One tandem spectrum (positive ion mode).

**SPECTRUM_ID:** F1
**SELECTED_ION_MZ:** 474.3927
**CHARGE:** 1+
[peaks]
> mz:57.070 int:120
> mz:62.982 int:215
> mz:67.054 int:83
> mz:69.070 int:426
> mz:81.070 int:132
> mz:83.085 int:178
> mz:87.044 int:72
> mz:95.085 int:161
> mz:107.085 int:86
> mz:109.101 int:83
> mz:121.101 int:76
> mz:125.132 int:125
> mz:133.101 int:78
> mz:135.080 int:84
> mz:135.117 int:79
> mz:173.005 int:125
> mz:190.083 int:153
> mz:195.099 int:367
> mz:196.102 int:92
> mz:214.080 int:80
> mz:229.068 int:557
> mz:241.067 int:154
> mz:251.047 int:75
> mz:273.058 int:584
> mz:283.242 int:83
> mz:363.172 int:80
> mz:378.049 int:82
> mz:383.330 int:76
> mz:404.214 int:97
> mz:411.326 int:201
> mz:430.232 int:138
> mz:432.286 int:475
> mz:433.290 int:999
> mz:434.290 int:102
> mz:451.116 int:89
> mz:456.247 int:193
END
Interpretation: The ion is C30H52NO3+. A better scan would help confirm this. RT = 8.1 min

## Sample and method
Organism: Alternaria
Acquired on: Q Exactive
Preparation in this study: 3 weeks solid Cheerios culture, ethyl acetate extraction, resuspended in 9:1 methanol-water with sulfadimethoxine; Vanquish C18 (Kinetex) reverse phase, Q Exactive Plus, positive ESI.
Material: fungal culture extract
Time: 3 weeks
Extract: ethyl acetate
Method: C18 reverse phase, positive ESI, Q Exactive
Title: Chemical and Genetic Fungal Diversity
Accession: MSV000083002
